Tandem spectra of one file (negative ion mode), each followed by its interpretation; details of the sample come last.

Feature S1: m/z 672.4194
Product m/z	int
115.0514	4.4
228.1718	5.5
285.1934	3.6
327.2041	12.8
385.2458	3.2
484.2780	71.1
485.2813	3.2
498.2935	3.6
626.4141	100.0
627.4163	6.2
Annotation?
Tentative composition C32H58N5O10-. (p = 0.85).
Peak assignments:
  626.4141 = C31H56N5O8- loss of CH2O2
  484.2780 = C22H38N5O7-
  327.2041 = C15H27N4O4-
  228.1718 = C11H22N3O2-
  115.0514 = C4H7N2O2-

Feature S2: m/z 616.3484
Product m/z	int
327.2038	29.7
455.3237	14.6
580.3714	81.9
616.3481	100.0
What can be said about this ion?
C29H51ClN5O7-; most likely C29H51N5O7 as [M+Cl]-. No structure assigned. Another ion of the same compound would help confirm this. (p = 0.90).
Peak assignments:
  616.3481 = precursor
  580.3714 = C29H50N5O7- loss of HCl
  455.3237 = C23H43N4O5-
  327.2038 = C15H27N4O4-

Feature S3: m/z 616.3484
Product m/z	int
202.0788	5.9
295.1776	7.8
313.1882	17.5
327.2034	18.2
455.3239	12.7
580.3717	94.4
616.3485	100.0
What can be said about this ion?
Tentative composition C29H51ClN5O7-. (p = 0.68).
Peak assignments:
  616.3485 = precursor
  580.3717 = C29H50N5O7- loss of HCl
  455.3239 = C23H43N4O5-
  327.2034 = C15H27N4O4-
  313.1882 = C14H25N4O4-
  295.1776 = C14H23N4O3-

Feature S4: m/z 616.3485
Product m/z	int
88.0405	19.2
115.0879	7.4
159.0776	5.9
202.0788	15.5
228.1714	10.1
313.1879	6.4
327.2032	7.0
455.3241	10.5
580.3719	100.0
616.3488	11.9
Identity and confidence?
Tentative composition C29H51ClN5O7-. (p = 0.68).
Peak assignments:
  616.3488 = precursor
  580.3719 = C29H50N5O7- loss of HCl
  455.3241 = C23H43N4O5-
  327.2032 = C15H27N4O4-
  313.1879 = C14H25N4O4-
  228.1714 = C11H22N3O2-
  159.0776 = C6H11N2O3-
  115.0879 = C5H11N2O-
  88.0405 = C3H6NO2-

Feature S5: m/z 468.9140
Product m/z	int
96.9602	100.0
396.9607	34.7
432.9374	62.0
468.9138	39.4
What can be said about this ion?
Reads as inorganic or metal-containing ion. (p = 0.80).

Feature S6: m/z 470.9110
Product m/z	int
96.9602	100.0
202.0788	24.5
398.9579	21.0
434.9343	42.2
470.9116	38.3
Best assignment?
Reads as inorganic or metal-containing ion. (p = 0.80).

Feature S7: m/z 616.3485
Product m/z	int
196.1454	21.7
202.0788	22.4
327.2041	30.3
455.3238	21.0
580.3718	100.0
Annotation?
C29H51ClN5O7-; most likely C29H51N5O7 as [M+Cl]-. No structure assigned. Another ion of the same compound would help confirm this. (p = 0.90).
Peak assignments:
  580.3718 = C29H50N5O7- loss of HCl
  455.3238 = C23H43N4O5-
  327.2041 = C15H27N4O4-
  196.1454 = C10H18N3O-

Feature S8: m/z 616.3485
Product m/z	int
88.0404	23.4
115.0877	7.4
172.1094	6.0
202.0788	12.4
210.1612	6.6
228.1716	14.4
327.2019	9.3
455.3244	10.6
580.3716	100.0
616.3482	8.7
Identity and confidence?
Tentative composition C29H51ClN5O7-. (p = 0.68).
Peak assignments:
  616.3482 = precursor
  580.3716 = C29H50N5O7- loss of HCl
  228.1716 = C11H22N3O2-
  210.1612 = C11H20N3O-
  172.1094 = C7H14N3O2-
  115.0877 = C5H11N2O-
  88.0404 = C3H6NO2-

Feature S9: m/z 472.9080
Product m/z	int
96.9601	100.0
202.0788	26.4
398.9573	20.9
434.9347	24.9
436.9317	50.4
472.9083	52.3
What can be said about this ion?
Reads as inorganic or metal-containing ion. (p = 0.80).

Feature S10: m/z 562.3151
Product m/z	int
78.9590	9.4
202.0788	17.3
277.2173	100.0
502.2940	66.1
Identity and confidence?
Likely the lipid LPC 18:3 (C26H48NO7P, [M+HCOO]-). (p = 0.72).
Peak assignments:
  502.2940 = C25H45NO7P- loss of C2H4O2
  277.2173 = C18H29O2-
  78.9590 = O3P-

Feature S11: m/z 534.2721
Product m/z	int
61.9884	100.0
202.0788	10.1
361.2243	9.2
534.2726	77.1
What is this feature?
Tentative composition C29H36N5O5-. (p = 0.60).
Peak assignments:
  534.2726 = precursor
  361.2243 = C19H29N4O3-

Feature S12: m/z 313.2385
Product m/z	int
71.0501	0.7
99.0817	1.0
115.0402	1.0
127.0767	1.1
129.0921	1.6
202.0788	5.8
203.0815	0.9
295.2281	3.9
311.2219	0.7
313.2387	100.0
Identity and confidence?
C18H33O4-; most likely C18H34O4 as [M-H]-. No structure assigned. (p = 0.99).
Peak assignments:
  313.2387 = precursor
  295.2281 = C18H31O3- loss of H2O
  129.0921 = C7H13O2-
  127.0767 = C7H11O2-
  115.0402 = C5H7O3-
  99.0817 = C6H11O-
  71.0501 = C4H7O-

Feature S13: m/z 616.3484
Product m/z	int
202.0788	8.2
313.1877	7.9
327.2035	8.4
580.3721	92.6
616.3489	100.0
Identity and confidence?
C29H51ClN5O7-; most likely C29H51N5O7 as [M+Cl]-. No structure assigned. Another ion of the same compound would help confirm this. (p = 0.90).
Peak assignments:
  616.3489 = precursor
  580.3721 = C29H50N5O7- loss of HCl
  327.2035 = C15H27N4O4-
  313.1877 = C14H25N4O4-

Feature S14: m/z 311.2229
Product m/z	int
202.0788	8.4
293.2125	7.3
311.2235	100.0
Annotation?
Composition C18H31O4-; not identified further. This scan alone may not settle the call.

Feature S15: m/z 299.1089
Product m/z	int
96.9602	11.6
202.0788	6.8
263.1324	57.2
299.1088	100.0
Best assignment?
Tentative composition C12H24ClO4S-. (p = 0.58).
Peak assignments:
  299.1088 = precursor
  263.1324 = C12H23O4S- loss of HCl
  96.9602 = HO4S-

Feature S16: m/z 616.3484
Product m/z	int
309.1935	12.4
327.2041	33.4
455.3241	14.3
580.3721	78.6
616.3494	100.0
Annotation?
C29H51ClN5O7-; most likely C29H51N5O7 as [M+Cl]-. No structure assigned. Another ion of the same compound would help confirm this. (p = 0.90).
Peak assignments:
  616.3494 = precursor
  580.3721 = C29H50N5O7- loss of HCl
  455.3241 = C23H43N4O5-
  327.2041 = C15H27N4O4-
  309.1935 = C15H25N4O3-

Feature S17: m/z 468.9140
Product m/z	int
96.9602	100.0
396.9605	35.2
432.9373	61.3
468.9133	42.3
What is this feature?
Reads as inorganic or metal-containing ion. (p = 0.80).

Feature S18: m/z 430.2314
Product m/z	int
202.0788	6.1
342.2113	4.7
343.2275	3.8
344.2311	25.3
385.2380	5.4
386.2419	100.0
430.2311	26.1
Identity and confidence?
Composition C25H33O6-; not identified further. What was isolated is the M+1 isotope of that ion.

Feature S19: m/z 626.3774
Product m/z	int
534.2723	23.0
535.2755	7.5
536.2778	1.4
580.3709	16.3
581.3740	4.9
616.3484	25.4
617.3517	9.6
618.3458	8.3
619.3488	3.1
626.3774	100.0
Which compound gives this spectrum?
Composition C30H52N5O9-; not identified further. This scan alone may not settle the call.

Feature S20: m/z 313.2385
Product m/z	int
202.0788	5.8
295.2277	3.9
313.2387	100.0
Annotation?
Composition C18H33O4-; not identified further. This scan alone may not settle the call.

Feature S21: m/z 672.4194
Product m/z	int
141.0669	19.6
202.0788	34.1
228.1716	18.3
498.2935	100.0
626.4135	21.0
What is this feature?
Tentative composition C32H58N5O10-. This scan alone may not settle the call. (p = 0.84).
Peak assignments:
  626.4135 = C31H56N5O8- loss of CH2O2
  498.2935 = C23H40N5O7-
  228.1716 = C11H22N3O2-
  141.0669 = C6H9N2O2-

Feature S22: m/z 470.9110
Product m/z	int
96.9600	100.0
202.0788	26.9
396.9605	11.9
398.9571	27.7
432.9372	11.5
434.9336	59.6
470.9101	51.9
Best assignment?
Reads as inorganic or metal-containing ion. (p = 0.80).

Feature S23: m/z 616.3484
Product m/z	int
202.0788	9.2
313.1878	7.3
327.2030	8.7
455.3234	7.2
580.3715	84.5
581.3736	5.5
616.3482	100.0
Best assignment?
Tentative composition C29H51ClN5O7-. (p = 0.68).
Peak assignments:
  616.3482 = precursor
  580.3715 = C29H50N5O7- loss of HCl
  455.3234 = C23H43N4O5-
  327.2030 = C15H27N4O4-
  313.1878 = C14H25N4O4-

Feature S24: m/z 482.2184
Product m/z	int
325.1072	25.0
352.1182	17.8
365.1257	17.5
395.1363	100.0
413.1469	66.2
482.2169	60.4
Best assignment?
Tentative composition C27H32NO7-. (p = 0.57).
Peak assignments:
  482.2169 = precursor
  413.1469 = C22H23NO7-•
  395.1363 = C22H21NO6-•
  352.1182 = C20H18NO5-
  325.1072 = C19H17O5-

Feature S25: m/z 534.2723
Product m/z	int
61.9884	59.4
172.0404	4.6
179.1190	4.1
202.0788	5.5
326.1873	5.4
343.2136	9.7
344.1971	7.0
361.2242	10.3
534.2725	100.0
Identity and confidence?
Tentative composition C29H36N5O5-. (p = 0.73).
Peak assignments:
  534.2725 = precursor
  361.2242 = C19H29N4O3-
  344.1971 = C19H26N3O3-
  343.2136 = C19H27N4O2-
  326.1873 = C19H24N3O2-
  179.1190 = C10H15N2O-
  172.0404 = C10H6NO2-

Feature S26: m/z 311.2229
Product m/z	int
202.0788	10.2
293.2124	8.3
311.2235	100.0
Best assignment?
Composition C18H31O4-; not identified further. This scan alone may not settle the call.

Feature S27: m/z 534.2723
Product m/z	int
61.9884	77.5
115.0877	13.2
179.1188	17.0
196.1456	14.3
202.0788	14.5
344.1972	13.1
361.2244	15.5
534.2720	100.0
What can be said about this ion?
Tentative composition C29H36N5O5-. (p = 0.73).
Peak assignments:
  534.2720 = precursor
  361.2244 = C19H29N4O3-
  344.1972 = C19H26N3O3-
  196.1456 = C10H18N3O-
  179.1188 = C10H15N2O-
  115.0877 = C5H11N2O-

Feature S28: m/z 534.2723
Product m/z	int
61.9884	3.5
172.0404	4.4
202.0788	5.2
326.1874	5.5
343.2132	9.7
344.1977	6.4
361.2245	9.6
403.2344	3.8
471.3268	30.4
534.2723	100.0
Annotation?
Composition C29H36N5O5-; not identified further. (p = 0.97).
Peak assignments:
  534.2723 = precursor
  403.2344 = C21H31N4O4-
  361.2245 = C19H29N4O3-
  344.1977 = C19H26N3O3-
  343.2132 = C19H27N4O2-
  326.1874 = C19H24N3O2-
  172.0404 = C10H6NO2-

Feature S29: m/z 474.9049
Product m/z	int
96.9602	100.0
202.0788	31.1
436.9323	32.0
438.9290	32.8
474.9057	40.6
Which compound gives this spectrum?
Reads as inorganic or metal-containing ion. (p = 0.80).

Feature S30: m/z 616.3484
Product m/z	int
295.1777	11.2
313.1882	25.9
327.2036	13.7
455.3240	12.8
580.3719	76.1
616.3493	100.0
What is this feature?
C29H51ClN5O7-; most likely C29H51N5O7 as [M+Cl]-. No structure assigned. Another ion of the same compound would help confirm this. (p = 0.90).
Peak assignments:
  616.3493 = precursor
  580.3719 = C29H50N5O7- loss of HCl
  455.3240 = C23H43N4O5-
  327.2036 = C15H27N4O4-
  313.1882 = C14H25N4O4-
  295.1777 = C14H23N4O3-

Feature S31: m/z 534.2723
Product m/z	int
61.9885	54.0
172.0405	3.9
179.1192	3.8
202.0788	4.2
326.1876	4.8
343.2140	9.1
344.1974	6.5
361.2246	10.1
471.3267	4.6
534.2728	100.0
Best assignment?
Tentative composition C29H36N5O5-. (p = 0.73).
Peak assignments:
  534.2728 = precursor
  361.2246 = C19H29N4O3-
  344.1974 = C19H26N3O3-
  343.2140 = C19H27N4O2-
  326.1876 = C19H24N3O2-
  179.1192 = C10H15N2O-
  172.0405 = C10H6NO2-

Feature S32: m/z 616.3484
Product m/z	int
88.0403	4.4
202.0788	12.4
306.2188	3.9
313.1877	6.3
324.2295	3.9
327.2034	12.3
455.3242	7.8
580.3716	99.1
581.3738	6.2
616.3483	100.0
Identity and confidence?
Tentative composition C29H51ClN5O7-. (p = 0.68).
Peak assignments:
  616.3483 = precursor
  580.3716 = C29H50N5O7- loss of HCl
  455.3242 = C23H43N4O5-
  327.2034 = C15H27N4O4-
  313.1877 = C14H25N4O4-
  88.0403 = C3H6NO2-

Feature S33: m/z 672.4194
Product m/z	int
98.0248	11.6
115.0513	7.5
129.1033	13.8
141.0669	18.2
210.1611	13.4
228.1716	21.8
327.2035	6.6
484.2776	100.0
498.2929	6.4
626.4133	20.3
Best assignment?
Tentative composition C32H58N5O10-. This scan alone may not settle the call. (p = 0.84).
Peak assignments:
  626.4133 = C31H56N5O8- loss of CH2O2
  498.2929 = C23H40N5O7-
  484.2776 = C22H38N5O7-
  327.2035 = C15H27N4O4-
  228.1716 = C11H22N3O2-
  210.1611 = C11H20N3O-
  141.0669 = C6H9N2O2-
  129.1033 = C6H13N2O-
  115.0513 = C4H7N2O2-
  98.0248 = C4H4NO2-

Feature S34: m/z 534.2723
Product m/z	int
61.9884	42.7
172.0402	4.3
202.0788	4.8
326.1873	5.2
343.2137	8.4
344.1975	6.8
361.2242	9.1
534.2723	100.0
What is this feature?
Tentative composition C29H36N5O5-. (p = 0.73).
Peak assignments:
  534.2723 = precursor
  361.2242 = C19H29N4O3-
  344.1975 = C19H26N3O3-
  343.2137 = C19H27N4O2-
  326.1873 = C19H24N3O2-
  172.0402 = C10H6NO2-
